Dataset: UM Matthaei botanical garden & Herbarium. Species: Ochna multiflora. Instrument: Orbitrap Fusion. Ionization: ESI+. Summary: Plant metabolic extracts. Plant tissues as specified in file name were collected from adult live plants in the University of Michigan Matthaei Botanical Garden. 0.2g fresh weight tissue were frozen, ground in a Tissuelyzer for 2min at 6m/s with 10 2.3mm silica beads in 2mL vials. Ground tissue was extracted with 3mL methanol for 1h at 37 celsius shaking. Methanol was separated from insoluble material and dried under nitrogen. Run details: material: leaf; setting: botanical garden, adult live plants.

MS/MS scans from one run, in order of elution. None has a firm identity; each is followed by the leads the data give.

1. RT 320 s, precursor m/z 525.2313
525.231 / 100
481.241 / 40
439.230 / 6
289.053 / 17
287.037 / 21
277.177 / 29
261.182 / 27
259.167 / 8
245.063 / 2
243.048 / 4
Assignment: Main product ions: 481.241 C23H38NaO9+, 287.037 C9H12NaO9+, 277.177 C15H26NaO3+, 261.182 C15H26NaO2+. Ion C24H38NaO11+, likely [M+Na]+ of C24H38O11; structure open. (p = 0.89)

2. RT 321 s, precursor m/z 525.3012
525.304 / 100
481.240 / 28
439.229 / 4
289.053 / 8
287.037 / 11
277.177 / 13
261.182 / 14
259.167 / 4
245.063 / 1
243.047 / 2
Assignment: Main product ions: 481.240 C23H38NaO9+, 277.177 C15H26NaO3+, 261.182 C15H26NaO2+. Ion C26H46NaO9+, likely [M+Na]+ of C26H46O9; structure open. (p = 0.75)

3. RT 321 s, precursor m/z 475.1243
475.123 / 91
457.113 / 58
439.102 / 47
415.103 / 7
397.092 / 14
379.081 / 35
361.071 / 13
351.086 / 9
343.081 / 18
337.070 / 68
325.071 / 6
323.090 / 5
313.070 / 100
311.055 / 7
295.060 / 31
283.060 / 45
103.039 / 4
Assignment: Peaks explained: 337.070 C19H13O6+, 313.070 C17H13O6+. Tentatively CC(=O)OCC1OC(c2c(O)cc(O)c3c(=O)cc(-c4ccc(O)cc4)oc23)C(O)C(O)C1O or a related isomer (C23H22O11, [M+H]+). (p = 0.52).
Possible structures for C23H22O11 [M+H]+ (probability): 0.14 CC(=O)OCC1OC(c2c(O)cc(O)c3c(=O)cc(-c4ccc(O)cc4)oc23)C(O)C(O)C1O; 0.86 other

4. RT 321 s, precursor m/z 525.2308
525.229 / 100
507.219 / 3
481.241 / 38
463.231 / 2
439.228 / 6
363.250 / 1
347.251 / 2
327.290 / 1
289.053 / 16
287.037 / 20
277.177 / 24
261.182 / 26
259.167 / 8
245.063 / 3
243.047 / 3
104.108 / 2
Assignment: Peaks explained: 481.241 C23H38NaO9+, 261.182 C15H26NaO2+. Ion C24H38NaO11+, likely [M+Na]+ of C24H38O11; structure open. (p = 0.89)

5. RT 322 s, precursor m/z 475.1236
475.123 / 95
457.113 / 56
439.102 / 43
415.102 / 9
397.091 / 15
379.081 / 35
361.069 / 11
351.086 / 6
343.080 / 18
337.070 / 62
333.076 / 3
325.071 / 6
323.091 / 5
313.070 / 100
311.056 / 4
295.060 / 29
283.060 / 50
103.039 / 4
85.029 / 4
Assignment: Peaks explained: 457.113 C23H21O10+, 337.070 C19H13O6+, 313.070 C17H13O6+. Tentatively CC(=O)OCC1OC(c2c(O)cc(O)c3c(=O)cc(-c4ccc(O)cc4)oc23)C(O)C(O)C1O or a related isomer (C23H22O11, [M+H]+). (p = 0.52).
Possible structures for C23H22O11 [M+H]+ (probability): 0.14 CC(=O)OCC1OC(c2c(O)cc(O)c3c(=O)cc(-c4ccc(O)cc4)oc23)C(O)C(O)C1O; 0.86 other

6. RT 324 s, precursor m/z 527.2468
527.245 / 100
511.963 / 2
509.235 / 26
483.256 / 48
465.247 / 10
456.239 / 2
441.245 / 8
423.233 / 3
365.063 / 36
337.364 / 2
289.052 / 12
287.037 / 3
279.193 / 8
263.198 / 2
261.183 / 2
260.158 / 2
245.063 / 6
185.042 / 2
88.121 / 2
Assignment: Main product ions: 509.235 C24H38NaO10+, 483.256 C23H40NaO9+, 465.247 C23H38NaO8+, 279.193 C15H28NaO3+. Ion C24H40NaO11+, likely [M+Na]+ of C24H40O11; structure open. (p = 0.71)

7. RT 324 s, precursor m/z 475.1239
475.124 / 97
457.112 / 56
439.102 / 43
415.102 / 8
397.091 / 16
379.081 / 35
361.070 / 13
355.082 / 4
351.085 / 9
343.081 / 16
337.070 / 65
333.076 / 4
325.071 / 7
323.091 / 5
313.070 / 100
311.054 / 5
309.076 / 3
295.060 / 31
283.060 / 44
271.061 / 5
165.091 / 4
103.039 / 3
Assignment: Fragment formulas: 457.112 C23H21O10+, 439.102 C23H19O9+, 379.081 C21H15O7+, 337.070 C19H13O6+, 313.070 C17H13O6+, 283.060 C16H11O5+. Tentatively CC(=O)OCC1OC(c2c(O)cc(O)c3c(=O)cc(-c4ccc(O)cc4)oc23)C(O)C(O)C1O or a related isomer (C23H22O11, [M+H]+). (p = 0.52).
Possible structures for C23H22O11 [M+H]+ (probability): 0.14 CC(=O)OCC1OC(c2c(O)cc(O)c3c(=O)cc(-c4ccc(O)cc4)oc23)C(O)C(O)C1O; 0.86 other

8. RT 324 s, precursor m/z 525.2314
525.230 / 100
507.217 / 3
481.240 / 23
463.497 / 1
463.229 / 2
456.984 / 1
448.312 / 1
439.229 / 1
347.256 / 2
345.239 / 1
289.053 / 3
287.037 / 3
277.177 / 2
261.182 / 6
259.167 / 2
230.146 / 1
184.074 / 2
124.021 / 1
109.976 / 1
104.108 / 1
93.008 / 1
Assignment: Ion C24H38NaO11+, likely [M+Na]+ of C24H38O11; structure open. This scan alone may not settle the call. (p = 0.91)

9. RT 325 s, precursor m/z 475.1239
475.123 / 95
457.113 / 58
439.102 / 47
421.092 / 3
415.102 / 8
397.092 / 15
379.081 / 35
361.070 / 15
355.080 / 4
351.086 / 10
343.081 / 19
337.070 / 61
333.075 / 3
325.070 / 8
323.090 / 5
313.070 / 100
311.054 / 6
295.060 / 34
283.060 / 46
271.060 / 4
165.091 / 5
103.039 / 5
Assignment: Fragment formulas: 457.113 C23H21O10+, 439.102 C23H19O9+, 337.070 C19H13O6+, 313.070 C17H13O6+. Tentatively CC(=O)OCC1OC(c2c(O)cc(O)c3c(=O)cc(-c4ccc(O)cc4)oc23)C(O)C(O)C1O or a related isomer (C23H22O11, [M+H]+). (p = 0.52).
Possible structures for C23H22O11 [M+H]+ (probability): 0.14 CC(=O)OCC1OC(c2c(O)cc(O)c3c(=O)cc(-c4ccc(O)cc4)oc23)C(O)C(O)C1O; 0.86 other

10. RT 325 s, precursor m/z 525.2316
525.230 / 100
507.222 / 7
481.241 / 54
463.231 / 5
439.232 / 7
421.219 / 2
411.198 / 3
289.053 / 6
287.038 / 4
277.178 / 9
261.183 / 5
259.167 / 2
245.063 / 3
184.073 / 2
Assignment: Main product ions: 481.241 C23H38NaO9+, 277.178 C15H26NaO3+. Ion C24H38NaO11+, likely [M+Na]+ of C24H38O11; structure open. (p = 0.89)

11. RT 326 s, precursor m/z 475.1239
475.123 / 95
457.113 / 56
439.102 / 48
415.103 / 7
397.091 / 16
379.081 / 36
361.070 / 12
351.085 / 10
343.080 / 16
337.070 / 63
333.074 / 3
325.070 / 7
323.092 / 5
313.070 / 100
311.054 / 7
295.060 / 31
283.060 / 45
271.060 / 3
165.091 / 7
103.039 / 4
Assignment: Tentatively CC(=O)OCC1OC(c2c(O)cc(O)c3c(=O)cc(-c4ccc(O)cc4)oc23)C(O)C(O)C1O or a related isomer (C23H22O11, [M+H]+). (p = 0.52).
Possible structures for C23H22O11 [M+H]+ (probability): 0.14 CC(=O)OCC1OC(c2c(O)cc(O)c3c(=O)cc(-c4ccc(O)cc4)oc23)C(O)C(O)C1O; 0.86 other

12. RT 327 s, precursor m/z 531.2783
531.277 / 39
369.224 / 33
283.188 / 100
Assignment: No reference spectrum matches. Formula candidates: C24H44NaO11+ (82% of fragment height).

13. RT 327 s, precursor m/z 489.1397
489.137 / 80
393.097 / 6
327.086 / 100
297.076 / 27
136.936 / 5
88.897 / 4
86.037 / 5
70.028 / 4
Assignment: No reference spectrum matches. Formula candidates: C25H29O6S2+ (77% of fragment height).

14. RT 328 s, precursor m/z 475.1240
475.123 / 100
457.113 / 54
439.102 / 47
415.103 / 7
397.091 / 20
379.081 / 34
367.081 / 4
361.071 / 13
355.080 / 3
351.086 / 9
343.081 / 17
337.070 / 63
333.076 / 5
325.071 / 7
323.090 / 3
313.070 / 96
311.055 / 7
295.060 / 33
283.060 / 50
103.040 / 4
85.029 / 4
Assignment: Assigned ions: 457.113 C23H21O10+, 439.102 C23H19O9+, 379.081 C21H15O7+, 337.070 C19H13O6+, 313.070 C17H13O6+, 283.060 C16H11O5+. Tentatively CC(=O)OCC1OC(c2c(O)cc(O)c3c(=O)cc(-c4ccc(O)cc4)oc23)C(O)C(O)C1O or a related isomer (C23H22O11, [M+H]+). (p = 0.52).
Possible structures for C23H22O11 [M+H]+ (probability): 0.14 CC(=O)OCC1OC(c2c(O)cc(O)c3c(=O)cc(-c4ccc(O)cc4)oc23)C(O)C(O)C1O; 0.86 other

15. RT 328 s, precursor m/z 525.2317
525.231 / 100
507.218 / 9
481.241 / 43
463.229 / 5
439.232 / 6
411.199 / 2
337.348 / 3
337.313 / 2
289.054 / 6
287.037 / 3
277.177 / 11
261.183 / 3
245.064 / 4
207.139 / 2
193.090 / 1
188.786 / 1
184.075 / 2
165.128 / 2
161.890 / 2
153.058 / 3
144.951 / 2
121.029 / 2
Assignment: Ion C24H38NaO11+, likely [M+Na]+ of C24H38O11; structure open. This scan alone may not settle the call. (p = 0.90)

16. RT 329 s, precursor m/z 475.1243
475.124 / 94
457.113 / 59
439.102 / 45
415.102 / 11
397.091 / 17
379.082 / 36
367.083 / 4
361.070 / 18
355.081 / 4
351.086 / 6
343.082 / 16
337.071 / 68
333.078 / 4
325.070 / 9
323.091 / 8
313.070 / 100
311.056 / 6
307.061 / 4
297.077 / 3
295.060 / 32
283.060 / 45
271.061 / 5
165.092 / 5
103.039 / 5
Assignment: Fragments: 457.113 C23H21O10+, 439.102 C23H19O9+, 379.082 C21H15O7+, 337.071 C19H13O6+, 313.070 C17H13O6+, 283.060 C16H11O5+. Tentatively CC(=O)OCC1OC(c2c(O)cc(O)c3c(=O)cc(-c4ccc(O)cc4)oc23)C(O)C(O)C1O or a related isomer (C23H22O11, [M+H]+). (p = 0.52).
Possible structures for C23H22O11 [M+H]+ (probability): 0.14 CC(=O)OCC1OC(c2c(O)cc(O)c3c(=O)cc(-c4ccc(O)cc4)oc23)C(O)C(O)C1O; 0.86 other

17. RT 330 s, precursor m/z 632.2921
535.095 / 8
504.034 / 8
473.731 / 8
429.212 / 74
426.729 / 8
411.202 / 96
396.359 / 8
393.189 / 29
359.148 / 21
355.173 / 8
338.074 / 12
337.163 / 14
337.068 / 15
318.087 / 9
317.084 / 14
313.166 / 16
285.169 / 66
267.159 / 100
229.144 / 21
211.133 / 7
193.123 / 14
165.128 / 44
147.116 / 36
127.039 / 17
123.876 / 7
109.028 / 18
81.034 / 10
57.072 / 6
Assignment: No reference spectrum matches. No confident formula. Mass differences fit C8H13NO5 to 429.212. Small ions: 165.128 C11H17O+, 127.039 C6H7O3+, 109.028 C6H5O2+, 81.034 C5H5O+.

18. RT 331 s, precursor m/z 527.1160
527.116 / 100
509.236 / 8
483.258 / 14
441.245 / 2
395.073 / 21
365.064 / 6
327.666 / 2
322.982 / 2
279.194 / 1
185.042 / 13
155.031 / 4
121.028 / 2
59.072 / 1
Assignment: Assigned ions: 395.073 C19H16NaO8+, 365.064 C18H14NaO7+, 185.042 C6H10NaO5+, 155.031 C5H8NaO4+, 121.028 C7H5O2+. Tentative composition C24H24NaO12+. (p = 0.80)

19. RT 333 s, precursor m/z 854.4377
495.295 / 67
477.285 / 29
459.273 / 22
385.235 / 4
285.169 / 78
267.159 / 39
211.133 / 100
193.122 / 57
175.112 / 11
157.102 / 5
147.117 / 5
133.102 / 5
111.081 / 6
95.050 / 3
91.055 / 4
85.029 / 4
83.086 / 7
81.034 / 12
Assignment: Fragment formulas: 495.295 C27H43O8+, 285.169 C15H25O5+, 211.133 C12H19O3+. Tentative composition C39H68NO19+. (p = 0.68)
